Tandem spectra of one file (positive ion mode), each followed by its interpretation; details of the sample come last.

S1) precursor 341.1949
(57.0711 | 13) (76.0756 | 5) (81.0667 | 7) (83.0490 | 11)(C5H7O+) (107.0496 | 46)(C7H7O+) (111.0449 | 4) (111.0787 | 7) (119.0694 | 15)(C5H11O3+) (137.0786 | 7) (149.0593 | 46)(C9H9O2+) (163.1111 | 33)(C11H15O+) (193.0477 | 6) (218.9675 | 4) (249.1362 | 8) (263.0624 | 4) (267.1221 | 100)(C14H19O5+ loss of C4H10O) (267.1856 | 4) (280.9138 | 5) (285.0999 | 5) (290.9499 | 4) (323.1837 | 20)(C18H27O5+ loss of H2O) (339.1750 | 9)
Result: Ion formula probably C18H29O6+. This spectrum alone may not be enough to confirm it. RT 868 s.

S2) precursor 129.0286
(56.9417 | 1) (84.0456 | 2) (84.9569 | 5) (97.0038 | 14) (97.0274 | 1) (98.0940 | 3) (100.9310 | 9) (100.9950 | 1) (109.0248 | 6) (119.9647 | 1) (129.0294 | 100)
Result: Likely inorganic or metal-containing ion. A better scan would help confirm this. RT 832 s.

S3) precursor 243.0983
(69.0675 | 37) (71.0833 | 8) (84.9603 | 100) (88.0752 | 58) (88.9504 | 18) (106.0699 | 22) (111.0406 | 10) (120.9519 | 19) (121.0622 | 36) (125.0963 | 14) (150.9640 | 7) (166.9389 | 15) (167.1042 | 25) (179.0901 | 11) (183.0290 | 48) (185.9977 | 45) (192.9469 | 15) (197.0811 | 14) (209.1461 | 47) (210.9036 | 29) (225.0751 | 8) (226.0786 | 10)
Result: Ion formula probably C13H16NaO3+. This ion alone may not settle the call. Some main peaks are unassigned, so the spectrum may be mixed. RT 843 s.

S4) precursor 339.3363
(55.0535 | 7)(C4H7+) (58.0641 | 63)(C3H8N+) (67.0518 | 7) (71.0851 | 8)(C5H11+) (84.0799 | 46)(C5H10N+) (85.1014 | 7)(C6H13+) (86.0946 | 6) (111.1166 | 6)(C8H15+) (123.1160 | 47)(C9H15+) (124.1206 | 9) (200.1981 | 10) (205.0902 | 7) (210.1465 | 7) (210.9245 | 8) (251.0244 | 8) (251.1172 | 6) (258.9752 | 7) (266.2475 | 41)(C17H32NO+ loss of C4H11N) (292.1301 | 8) (307.1883 | 11) (322.3080 | 21)(C21H40NO+ loss of NH3) (339.3335 | 100)(C21H43N2O+ precursor)
Result: Likely formula C21H42N2O ([M+H]+, ion C21H43N2O+). RT 869 s.
Candidates for C21H42N2O [M+H]+, with the chance of each: N-(2,2,6,6-tetramethylpiperidin-4-yl)dodecanamide, CCCCCCCCCCCC(=O)NC1CC(C)(C)NC(C)(C)C1 (15%); N-(2,2,6,6-tetramethylpiperidin-4-yl)dodecan-1-imine oxide, CCCCCCCCCCCC=[N+]([O-])C1CC(C)(C)NC(C)(C)C1 (3%); none of these (82%)

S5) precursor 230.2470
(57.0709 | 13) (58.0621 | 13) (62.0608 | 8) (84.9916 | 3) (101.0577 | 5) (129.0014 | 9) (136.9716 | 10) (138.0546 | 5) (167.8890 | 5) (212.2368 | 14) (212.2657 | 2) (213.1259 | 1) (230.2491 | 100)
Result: Neutral losses: H2O to 212.2368. Formula: undetermined. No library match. RT 825 s.

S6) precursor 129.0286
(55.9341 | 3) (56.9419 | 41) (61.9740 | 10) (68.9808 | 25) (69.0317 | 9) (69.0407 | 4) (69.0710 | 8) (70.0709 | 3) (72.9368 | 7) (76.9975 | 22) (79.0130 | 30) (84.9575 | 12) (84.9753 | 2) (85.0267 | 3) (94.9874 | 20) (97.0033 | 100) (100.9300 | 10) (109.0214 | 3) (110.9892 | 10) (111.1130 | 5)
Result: Likely inorganic or metal-containing ion. A better scan would help confirm this. RT 868 s.

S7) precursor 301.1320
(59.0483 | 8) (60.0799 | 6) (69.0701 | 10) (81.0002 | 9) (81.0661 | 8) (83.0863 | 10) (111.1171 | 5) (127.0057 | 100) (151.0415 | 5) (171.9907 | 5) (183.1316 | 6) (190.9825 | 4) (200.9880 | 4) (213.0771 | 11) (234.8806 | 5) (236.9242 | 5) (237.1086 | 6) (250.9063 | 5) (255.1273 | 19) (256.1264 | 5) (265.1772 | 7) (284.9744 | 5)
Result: Neutral losses: CH2O2 to 255.1273. Formula: undetermined. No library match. RT 861 s.

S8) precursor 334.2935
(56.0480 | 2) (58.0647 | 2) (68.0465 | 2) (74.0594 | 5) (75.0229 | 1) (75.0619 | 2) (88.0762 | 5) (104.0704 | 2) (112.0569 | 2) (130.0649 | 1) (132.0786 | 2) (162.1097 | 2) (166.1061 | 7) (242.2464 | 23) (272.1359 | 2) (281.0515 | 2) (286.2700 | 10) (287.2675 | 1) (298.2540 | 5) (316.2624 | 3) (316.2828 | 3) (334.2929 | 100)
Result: Neutral losses: H2O to 316.2828. Formula: undetermined. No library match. RT 834 s.

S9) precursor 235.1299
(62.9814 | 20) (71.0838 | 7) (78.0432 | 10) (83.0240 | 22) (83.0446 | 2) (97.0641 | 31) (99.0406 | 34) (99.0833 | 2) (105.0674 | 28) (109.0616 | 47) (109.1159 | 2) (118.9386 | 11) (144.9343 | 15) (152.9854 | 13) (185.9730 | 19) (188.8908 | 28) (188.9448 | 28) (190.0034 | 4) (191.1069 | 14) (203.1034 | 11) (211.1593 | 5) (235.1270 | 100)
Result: Neutral losses: CH4O to 203.1034. Formula: undetermined. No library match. RT 811 s.

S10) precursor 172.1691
(55.0528 | 5) (57.0688 | 44)(C4H9+) (59.9896 | 2) (69.0686 | 12)(C5H9+) (71.0854 | 9)(C5H11+) (72.0821 | 3) (74.0606 | 10)(C3H8NO+ loss of C7H14) (75.0008 | 6) (81.0714 | 5) (85.1002 | 6)(C6H13+ loss of C4H9NO) (88.0747 | 24)(C4H10NO+ loss of C6H12) (102.0912 | 5)(C5H12NO+ loss of C5H10) (112.0761 | 5) (116.1051 | 6) (124.9068 | 5) (125.9597 | 3) (126.0922 | 2) (128.1041 | 2) (154.1203 | 3) (154.9726 | 2) (162.9745 | 3) (172.1683 | 100)(C10H22NO+ precursor)
Result: Likely formula C10H21NO ([M+H]+, ion C10H22NO+). A better scan would help confirm this. RT 861 s.
Candidates for C10H21NO [M+H]+, with the chance of each: Decanamide, CCCCCCCCCC(N)=O (30%); none of these (70%)

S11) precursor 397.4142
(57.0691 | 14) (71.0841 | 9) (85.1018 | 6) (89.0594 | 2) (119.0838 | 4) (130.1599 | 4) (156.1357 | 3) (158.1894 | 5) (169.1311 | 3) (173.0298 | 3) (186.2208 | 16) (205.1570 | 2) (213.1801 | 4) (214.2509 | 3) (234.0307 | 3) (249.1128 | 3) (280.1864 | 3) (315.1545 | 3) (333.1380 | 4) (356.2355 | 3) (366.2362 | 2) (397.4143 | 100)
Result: Ion formula probably C25H53N2O+. RT 843 s.

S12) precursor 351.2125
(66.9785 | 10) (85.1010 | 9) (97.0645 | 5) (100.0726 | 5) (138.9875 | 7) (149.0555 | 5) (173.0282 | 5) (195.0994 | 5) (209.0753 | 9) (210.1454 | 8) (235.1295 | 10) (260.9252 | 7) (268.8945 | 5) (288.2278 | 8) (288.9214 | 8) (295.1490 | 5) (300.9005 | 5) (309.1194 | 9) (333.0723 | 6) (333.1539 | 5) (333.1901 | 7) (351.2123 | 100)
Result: Neutral losses: C4H8 to 295.1490. Formula: undetermined. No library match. RT 848 s.

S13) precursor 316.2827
(58.0647 | 9)(C3H8N+) (87.0431 | 67)(C4H7O2+) (100.0548 | 3) (100.0756 | 3)(C5H10NO+) (112.0563 | 6) (147.0857 | 5) (148.0794 | 3) (158.0957 | 3) (212.2375 | 3)(C14H30N+) (230.2471 | 7)(C14H32NO+ loss of C4H6O2) (244.9203 | 4) (254.2430 | 5) (256.2613 | 62)(C16H34NO+ loss of C2H4O2) (268.2462 | 8) (280.2424 | 4) (298.1556 | 2) (298.2527 | 38) (299.0485 | 3) (299.1561 | 8) (299.2230 | 3) (299.2644 | 4) (316.2829 | 100)(C18H38NO3+ precursor)
Result: Ion formula probably C18H38NO3+. A better scan would help confirm this. RT 839 s.

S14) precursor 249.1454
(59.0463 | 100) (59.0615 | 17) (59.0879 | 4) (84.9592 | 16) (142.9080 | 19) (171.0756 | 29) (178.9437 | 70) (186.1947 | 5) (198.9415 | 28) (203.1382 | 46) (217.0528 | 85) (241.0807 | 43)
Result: Composition C13H22NaO3+; not identified further. This ion alone may not settle the call. Some main peaks are unassigned, so the spectrum may be mixed. RT 843 s.

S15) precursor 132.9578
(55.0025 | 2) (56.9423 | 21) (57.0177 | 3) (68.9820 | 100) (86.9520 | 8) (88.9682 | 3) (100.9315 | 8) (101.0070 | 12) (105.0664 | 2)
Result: Likely inorganic or metal-containing ion. RT 872 s.

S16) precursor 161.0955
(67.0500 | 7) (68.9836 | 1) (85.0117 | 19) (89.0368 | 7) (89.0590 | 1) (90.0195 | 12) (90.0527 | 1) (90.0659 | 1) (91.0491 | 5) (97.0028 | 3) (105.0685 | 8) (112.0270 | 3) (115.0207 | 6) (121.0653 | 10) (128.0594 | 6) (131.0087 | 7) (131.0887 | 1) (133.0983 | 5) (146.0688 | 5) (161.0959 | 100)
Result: Ion formula probably C11H13O+. A better scan would help confirm this. RT 835 s.

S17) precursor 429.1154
(60.0814 | 2) (65.0355 | 1) (147.0748 | 4) (193.0474 | 12) (263.0918 | 2) (281.0996 | 2) (293.1402 | 2) (325.0651 | 1) (325.0941 | 2) (328.8344 | 2) (341.0625 | 15)(C18H13O7+ loss of C4H8O2) (367.0771 | 2) (375.2358 | 2) (385.0904 | 56)(C20H17O8+ loss of C2H4O) (396.0553 | 2) (397.2444 | 2) (429.1159 | 100)(C22H21O9+ precursor)
Result: Ion formula probably C22H21O9+. This ion alone may not settle the call. RT 831 s.

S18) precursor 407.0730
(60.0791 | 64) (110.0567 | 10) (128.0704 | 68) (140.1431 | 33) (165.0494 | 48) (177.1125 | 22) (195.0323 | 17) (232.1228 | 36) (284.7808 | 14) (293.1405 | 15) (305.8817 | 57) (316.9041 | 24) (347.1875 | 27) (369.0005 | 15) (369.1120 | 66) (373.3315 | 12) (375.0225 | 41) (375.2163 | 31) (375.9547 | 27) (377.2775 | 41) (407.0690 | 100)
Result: Formula: undetermined. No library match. RT 814 s.

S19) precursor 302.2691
(74.0597 | 4)(C3H8NO+) (88.0756 | 18)(C4H10NO+) (134.0797 | 2) (242.2468 | 76)(C15H32NO+ loss of C2H4O2) (284.2587 | 2) (302.2679 | 100)(C17H36NO3+ precursor)
Result: Tentatively 3-[dodecyl(2-hydroxyethyl)amino]propanoic acid, CCCCCCCCCCCCN(CCO)CCC(=O)O or a related isomer (C17H35NO3, [M+H]+). RT 840 s.
Candidates for C17H35NO3 [M+H]+, with the chance of each: 3-[dodecyl(2-hydroxyethyl)amino]propanoic acid, CCCCCCCCCCCCN(CCO)CCC(=O)O (67%); none of these (33%)

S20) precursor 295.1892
(55.0152 | 9) (57.0338 | 11)(C3H5O+) (57.0694 | 63)(C4H9+) (85.0278 | 69)(C4H5O2+) (90.9722 | 11) (101.0228 | 36)(C4H5O3+) (137.1267 | 16) (139.1115 | 81)(C9H15O+) (141.0523 | 15) (153.0893 | 10) (161.0988 | 17) (165.0546 | 13)(C9H9O3+) (175.1080 | 22) (179.0675 | 21) (183.0636 | 13)(C9H11O4+) (193.1229 | 43) (195.1727 | 19)(C13H23O+) (203.1061 | 18) (217.0047 | 19) (221.1147 | 100) (239.1268 | 37)(C13H19O4+ loss of C4H8) (295.1870 | 27)(C17H27O4+ precursor)
Result: Likely formula C17H26O4 ([M+H]+, ion C17H27O4+). A better scan would help confirm this. RT 839 s.

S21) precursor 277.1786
(57.0690 | 11)(C4H9+) (101.0562 | 3) (105.0699 | 3) (115.0496 | 3) (121.1005 | 2) (145.0598 | 3) (159.0781 | 12) (159.1120 | 4) (173.1286 | 3) (177.0887 | 4) (179.1061 | 13)(C11H15O2+ loss of C6H10O) (203.1080 | 3) (207.0510 | 2) (213.0992 | 2) (219.1355 | 4) (234.0332 | 5) (235.1688 | 100)(C15H23O2+ loss of C2H2O) (236.1765 | 3) (277.1788 | 47)(C17H25O3+ precursor)
Result: Likely formula C17H24O3 ([M+H]+, ion C17H25O3+). A better scan would help confirm this. RT 832 s.

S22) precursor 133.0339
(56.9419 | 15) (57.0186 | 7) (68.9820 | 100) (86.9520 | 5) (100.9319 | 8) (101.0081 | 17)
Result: Probably not a sample metabolite as such: magnesium adduct ion, MgC3H9O4+. RT 846 s.

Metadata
Source: Mus musculus
Instrument: 6545 Q-TOF LC/MS
Study design: Bronchoalveolar lavage fluid from mice with or without induced acute respiratory distress syndrome (ARDS) was profiled by untargeted metabolomics. ARDS mice were treated with engineered extracellular vesicles carrying IL10 or IL4, compared with LPS-only and sham groups and healthy controls.
Run details: health: ARDS model; extract: chloroform-methanol-water (1:3:1); latitude and longitude as deposited: 40.00 N, 83.02 W; treatment: sham (no EV treatment); material: bronchoalveolar lavage fluid
Study: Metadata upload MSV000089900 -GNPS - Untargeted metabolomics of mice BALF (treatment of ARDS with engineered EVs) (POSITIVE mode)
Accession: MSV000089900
